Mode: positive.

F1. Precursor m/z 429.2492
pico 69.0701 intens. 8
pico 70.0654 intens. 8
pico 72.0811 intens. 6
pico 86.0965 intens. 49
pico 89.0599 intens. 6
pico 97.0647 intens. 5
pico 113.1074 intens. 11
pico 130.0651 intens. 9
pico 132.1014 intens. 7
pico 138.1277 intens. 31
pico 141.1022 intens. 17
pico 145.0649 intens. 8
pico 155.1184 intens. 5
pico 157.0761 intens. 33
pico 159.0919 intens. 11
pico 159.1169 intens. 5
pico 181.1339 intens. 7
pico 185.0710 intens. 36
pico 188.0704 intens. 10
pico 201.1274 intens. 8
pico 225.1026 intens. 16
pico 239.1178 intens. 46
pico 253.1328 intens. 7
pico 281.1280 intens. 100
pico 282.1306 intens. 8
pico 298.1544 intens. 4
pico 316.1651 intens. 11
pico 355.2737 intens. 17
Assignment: Best ion formula, uncertain: C23H33N4O4+. Estimated probability 0.51. Elutes at 2.6 min.

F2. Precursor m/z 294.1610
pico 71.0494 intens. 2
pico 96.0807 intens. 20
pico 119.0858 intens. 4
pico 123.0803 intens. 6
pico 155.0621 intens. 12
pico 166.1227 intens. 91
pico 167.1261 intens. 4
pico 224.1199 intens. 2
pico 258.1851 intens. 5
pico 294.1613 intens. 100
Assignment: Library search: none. Candidate ion formulas, none certain: C17H25ClNO+, score 0.27; C18H20N3O+, score 0.20. By mass alone: 166.1227 C10H16NO+, 123.0803 C8H11O+, 96.0807 C6H10N+. Elutes at 2.6 min.

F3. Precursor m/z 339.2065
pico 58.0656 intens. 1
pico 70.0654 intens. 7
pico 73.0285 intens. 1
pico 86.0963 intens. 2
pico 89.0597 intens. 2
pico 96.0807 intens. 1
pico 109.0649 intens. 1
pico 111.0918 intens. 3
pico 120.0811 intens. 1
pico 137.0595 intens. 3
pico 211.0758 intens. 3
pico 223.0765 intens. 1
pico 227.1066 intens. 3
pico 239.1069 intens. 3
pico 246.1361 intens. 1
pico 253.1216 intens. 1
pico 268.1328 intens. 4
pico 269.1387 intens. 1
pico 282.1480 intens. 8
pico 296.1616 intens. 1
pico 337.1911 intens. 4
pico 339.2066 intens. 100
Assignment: Likely formula C21H26N2O2 ([M+H]+, ion C21H27N2O2+). Estimated probability 0.75. Elutes at 2.6 min.

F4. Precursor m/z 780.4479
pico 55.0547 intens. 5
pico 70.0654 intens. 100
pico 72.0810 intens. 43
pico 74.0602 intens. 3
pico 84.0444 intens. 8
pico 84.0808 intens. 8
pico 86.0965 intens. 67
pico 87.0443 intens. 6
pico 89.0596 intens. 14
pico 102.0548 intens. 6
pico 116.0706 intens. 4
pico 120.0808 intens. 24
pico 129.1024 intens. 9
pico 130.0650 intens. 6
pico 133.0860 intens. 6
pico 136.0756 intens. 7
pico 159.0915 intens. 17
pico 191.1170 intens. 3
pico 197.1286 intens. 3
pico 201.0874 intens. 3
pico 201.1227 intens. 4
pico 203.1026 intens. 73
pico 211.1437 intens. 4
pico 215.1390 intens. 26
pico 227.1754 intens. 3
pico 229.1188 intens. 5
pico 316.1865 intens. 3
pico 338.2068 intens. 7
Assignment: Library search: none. No confident formula. By mass alone: 159.0915 C10H11N2+, 129.1024 C6H13N2O+, 120.0808 C8H10N+, 89.0596 C4H9O2+, 86.0965 C5H12N+, 84.0444 C4H6NO+, 72.0810 C4H10N+, 70.0654 C4H8N+. Elutes at 2.6 min.

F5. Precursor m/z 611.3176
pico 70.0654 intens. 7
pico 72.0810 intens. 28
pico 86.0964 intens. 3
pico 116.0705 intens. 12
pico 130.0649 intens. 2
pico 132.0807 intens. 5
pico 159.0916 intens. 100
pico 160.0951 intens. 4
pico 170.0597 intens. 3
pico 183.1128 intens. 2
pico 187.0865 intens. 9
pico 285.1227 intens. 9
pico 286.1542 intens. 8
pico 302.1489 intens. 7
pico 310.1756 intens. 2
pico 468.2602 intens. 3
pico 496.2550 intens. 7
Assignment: Main product ions: 286.1542 C16H20N3O2+, 285.1227 C16H17N2O3+, 187.0865 C11H11N2O+, 159.0916 C10H11N2+, 116.0705 C5H10NO2+, 72.0810 C4H10N+. Likely formula C31H42N6O7 ([M+H]+, ion C31H43N6O7+). Estimated probability 0.77. Elutes at 2.6 min.

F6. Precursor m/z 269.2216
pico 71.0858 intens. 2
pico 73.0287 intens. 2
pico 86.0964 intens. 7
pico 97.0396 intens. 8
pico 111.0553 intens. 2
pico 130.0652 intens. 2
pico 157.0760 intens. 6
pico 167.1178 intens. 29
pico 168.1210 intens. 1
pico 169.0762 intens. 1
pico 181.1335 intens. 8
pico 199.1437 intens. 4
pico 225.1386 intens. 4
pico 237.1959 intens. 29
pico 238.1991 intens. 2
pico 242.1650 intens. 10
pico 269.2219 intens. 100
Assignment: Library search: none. No confident formula. Precursor loses CH4O to 237.1959. By mass alone: 167.1178 C9H15N2O+, 111.0553 C5H7N2O+, 97.0396 C4H5N2O+, 86.0964 C5H12N+, 73.0287 C3H5O2+, 71.0858 C5H11+. Elutes at 2.6 min.

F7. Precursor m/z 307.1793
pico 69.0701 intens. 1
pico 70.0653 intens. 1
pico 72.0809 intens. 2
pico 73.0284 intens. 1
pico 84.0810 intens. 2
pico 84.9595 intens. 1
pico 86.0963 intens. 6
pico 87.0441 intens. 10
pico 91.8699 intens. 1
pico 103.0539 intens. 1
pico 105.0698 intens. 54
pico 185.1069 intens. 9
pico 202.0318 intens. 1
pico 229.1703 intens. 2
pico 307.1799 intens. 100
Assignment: Best ion formula, uncertain: C20H23N2O+. Estimated probability 0.55. Elutes at 2.7 min.

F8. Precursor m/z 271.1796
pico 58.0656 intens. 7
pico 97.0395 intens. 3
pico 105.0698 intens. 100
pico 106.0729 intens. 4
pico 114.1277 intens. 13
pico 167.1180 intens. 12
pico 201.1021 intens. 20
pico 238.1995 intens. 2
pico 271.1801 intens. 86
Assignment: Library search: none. Candidate ion formulas, none certain: C17H23N2O+, score 0.89. If right, neutral C17H22N2O, [M+H]+. By mass alone: 167.1180 C9H15N2O+, 114.1277 C7H16N+, 105.0698 C8H9+, 58.0656 C3H8N+. Elutes at 2.7 min.

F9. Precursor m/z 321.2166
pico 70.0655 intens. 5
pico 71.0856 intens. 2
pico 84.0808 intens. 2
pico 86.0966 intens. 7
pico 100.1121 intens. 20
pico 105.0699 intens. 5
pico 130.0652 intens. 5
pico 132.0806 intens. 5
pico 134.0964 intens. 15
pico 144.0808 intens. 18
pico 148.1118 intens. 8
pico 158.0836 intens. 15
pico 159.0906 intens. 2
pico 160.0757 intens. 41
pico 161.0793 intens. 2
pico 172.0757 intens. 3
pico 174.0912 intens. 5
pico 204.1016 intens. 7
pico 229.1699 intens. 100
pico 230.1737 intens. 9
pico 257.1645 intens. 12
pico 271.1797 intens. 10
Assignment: Assigned ions: 257.1645 C16H21N2O+, 229.1699 C15H21N2+, 160.0757 C10H10NO+, 144.0808 C10H10N+, 134.0964 C9H12N+, 100.1121 C6H14N+. Likely formula C18H28N2O3 ([M+H]+, ion C18H29N2O3+). Estimated probability 0.74. Elutes at 2.7 min.

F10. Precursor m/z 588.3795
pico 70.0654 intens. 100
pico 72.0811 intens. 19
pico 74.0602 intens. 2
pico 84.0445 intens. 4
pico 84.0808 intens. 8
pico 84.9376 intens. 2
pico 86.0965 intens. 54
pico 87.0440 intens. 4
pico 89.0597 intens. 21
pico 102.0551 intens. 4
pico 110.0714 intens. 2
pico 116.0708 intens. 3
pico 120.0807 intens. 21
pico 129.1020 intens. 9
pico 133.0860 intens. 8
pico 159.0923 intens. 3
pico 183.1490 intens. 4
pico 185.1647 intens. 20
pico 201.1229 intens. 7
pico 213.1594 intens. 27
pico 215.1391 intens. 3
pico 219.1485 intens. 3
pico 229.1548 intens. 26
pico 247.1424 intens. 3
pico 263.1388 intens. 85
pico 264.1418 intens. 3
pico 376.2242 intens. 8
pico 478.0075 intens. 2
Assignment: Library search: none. Candidate ion formulas, none certain: C36H50N3O4+, score 0.25. By mass alone: 133.0860 C6H13O3+, 120.0807 C8H10N+, 89.0597 C4H9O2+, 86.0965 C5H12N+, 84.0808 C5H10N+, 72.0811 C4H10N+, 70.0654 C4H8N+. Elutes at 2.7 min.

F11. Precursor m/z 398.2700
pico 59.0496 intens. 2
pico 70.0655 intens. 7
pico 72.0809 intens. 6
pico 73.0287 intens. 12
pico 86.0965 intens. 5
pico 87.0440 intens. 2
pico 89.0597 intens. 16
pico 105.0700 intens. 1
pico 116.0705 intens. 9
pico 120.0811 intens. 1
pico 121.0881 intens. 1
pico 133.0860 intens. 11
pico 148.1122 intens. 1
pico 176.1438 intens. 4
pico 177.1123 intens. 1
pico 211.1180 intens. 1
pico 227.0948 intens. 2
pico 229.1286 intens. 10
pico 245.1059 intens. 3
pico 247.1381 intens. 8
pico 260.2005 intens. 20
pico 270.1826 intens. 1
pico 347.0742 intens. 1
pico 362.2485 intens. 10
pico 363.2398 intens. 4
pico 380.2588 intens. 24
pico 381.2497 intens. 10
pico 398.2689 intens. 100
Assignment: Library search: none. No confident formula. Precursor loses H2O to 380.2588, 2 H2O to 362.2485. By mass alone: 133.0860 C6H13O3+, 116.0705 C5H10NO2+, 89.0597 C4H9O2+, 86.0965 C5H12N+, 73.0287 C3H5O2+, 72.0809 C4H10N+, 70.0655 C4H8N+, 59.0496 C3H7O+. Elutes at 2.7 min.

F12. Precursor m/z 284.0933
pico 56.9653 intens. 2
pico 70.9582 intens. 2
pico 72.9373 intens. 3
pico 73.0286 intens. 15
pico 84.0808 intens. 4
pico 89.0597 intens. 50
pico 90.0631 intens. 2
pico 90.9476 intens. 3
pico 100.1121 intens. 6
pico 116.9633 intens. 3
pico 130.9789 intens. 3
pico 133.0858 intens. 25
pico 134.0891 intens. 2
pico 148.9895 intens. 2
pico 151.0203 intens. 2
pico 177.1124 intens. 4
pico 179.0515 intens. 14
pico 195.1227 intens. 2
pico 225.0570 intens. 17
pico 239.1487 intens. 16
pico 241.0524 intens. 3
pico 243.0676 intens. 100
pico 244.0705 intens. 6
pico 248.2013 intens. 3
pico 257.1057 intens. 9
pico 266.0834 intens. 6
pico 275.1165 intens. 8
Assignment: Reads as iron adduct ion (FeC12H22NO3+). Estimated probability 0.80. Elutes at 2.7 min.

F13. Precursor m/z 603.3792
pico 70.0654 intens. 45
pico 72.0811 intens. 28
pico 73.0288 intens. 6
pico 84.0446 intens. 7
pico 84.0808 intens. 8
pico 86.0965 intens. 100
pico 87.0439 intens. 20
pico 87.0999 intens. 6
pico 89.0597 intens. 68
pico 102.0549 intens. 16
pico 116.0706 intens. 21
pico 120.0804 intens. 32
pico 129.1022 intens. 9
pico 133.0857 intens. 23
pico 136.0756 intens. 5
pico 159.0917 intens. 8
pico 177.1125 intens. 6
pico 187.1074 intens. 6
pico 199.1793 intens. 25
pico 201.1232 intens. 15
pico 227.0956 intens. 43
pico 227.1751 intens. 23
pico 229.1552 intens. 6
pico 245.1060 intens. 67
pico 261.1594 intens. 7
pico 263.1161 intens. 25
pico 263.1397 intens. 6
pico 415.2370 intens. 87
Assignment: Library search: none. No confident formula. By mass alone: 120.0804 C8H10N+, 116.0706 C5H10NO2+, 102.0549 C4H8NO2+, 89.0597 C4H9O2+, 87.0439 C4H7O2+, 86.0965 C5H12N+, 72.0811 C4H10N+, 70.0654 C4H8N+. Elutes at 2.7 min.

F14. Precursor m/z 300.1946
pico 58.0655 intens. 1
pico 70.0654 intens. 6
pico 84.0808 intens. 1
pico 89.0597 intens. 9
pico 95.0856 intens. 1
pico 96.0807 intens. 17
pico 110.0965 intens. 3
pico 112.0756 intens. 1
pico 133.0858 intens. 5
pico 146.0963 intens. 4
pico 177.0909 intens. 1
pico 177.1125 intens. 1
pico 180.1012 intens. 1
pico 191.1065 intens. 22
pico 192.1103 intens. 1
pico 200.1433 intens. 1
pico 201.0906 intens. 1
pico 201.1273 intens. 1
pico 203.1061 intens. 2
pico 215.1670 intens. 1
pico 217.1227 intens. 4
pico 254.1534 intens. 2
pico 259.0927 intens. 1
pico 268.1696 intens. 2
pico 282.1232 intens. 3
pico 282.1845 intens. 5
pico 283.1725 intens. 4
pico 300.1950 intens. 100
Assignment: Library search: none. No confident formula. Precursor loses H2O to 282.1845, C2H6O to 254.1534. By mass alone: 146.0963 C10H12N+, 110.0965 C7H12N+, 96.0807 C6H10N+, 89.0597 C4H9O2+, 84.0808 C5H10N+, 70.0654 C4H8N+, 58.0655 C3H8N+. Elutes at 2.7 min.

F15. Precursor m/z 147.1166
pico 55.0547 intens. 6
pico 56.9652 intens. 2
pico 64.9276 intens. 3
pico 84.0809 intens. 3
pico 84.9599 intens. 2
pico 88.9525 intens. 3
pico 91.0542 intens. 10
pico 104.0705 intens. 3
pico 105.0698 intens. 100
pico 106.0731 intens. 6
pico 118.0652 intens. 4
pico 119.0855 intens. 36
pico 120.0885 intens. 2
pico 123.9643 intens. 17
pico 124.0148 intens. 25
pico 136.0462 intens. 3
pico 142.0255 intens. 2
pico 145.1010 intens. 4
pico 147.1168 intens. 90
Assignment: Ion formula C11H15+; adduct and structure open. A better scan would help confirm this. Estimated probability 0.92. Elutes at 2.7 min.

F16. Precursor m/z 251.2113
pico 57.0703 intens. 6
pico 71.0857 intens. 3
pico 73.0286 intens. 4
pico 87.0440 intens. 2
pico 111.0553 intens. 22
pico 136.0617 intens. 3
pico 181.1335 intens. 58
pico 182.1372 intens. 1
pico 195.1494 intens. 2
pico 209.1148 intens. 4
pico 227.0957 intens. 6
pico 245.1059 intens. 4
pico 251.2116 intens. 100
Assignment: Likely formula C15H26N2O ([M+H]+, ion C15H27N2O+). Estimated probability 0.76. Elutes at 2.8 min.

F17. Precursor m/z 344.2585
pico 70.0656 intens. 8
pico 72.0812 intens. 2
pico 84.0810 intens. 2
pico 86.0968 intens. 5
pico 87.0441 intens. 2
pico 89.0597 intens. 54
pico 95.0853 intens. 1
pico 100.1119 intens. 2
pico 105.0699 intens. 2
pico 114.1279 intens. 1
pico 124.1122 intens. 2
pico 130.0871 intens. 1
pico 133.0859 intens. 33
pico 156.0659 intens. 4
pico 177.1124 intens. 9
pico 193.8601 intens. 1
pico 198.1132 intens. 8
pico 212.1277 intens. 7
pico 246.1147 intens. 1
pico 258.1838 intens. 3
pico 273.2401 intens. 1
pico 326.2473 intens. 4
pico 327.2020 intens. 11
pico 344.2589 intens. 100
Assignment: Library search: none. No confident formula. By mass alone: 133.0859 C6H13O3+, 89.0597 C4H9O2+, 86.0968 C5H12N+, 70.0656 C4H8N+. Elutes at 2.8 min.

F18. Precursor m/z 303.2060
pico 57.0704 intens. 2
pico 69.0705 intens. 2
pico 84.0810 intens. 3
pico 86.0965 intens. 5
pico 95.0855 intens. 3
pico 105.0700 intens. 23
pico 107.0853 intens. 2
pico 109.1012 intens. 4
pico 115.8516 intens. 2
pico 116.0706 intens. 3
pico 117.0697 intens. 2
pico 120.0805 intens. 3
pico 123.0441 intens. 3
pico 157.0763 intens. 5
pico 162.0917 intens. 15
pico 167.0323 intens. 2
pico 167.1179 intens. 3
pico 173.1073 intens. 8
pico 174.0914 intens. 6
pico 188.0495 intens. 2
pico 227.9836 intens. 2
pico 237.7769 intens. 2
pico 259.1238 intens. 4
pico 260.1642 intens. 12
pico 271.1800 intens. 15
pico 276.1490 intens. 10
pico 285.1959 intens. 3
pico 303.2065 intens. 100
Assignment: Fragment formulas: 271.1800 C17H23N2O+, 162.0917 C10H12NO+, 105.0700 C8H9+. Best ion formula, uncertain: C18H27N2O2+. Estimated probability 0.60. Elutes at 2.8 min.

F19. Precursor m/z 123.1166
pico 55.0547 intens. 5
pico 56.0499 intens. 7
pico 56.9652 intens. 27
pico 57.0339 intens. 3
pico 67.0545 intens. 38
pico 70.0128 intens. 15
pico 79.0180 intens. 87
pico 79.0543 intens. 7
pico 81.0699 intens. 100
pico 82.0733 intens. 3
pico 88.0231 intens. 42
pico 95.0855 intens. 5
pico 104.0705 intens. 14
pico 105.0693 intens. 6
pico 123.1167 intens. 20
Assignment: Best ion formula, uncertain: C9H15+. Some main peaks are unassigned, so the spectrum may be mixed. Elutes at 2.8 min.

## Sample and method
Source given for the study: environmental samples
Instrument: Q Exactive
Preparation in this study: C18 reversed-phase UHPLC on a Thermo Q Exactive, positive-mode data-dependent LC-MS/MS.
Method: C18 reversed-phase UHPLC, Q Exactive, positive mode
Study: EMP 500 Metabolomics
Accession: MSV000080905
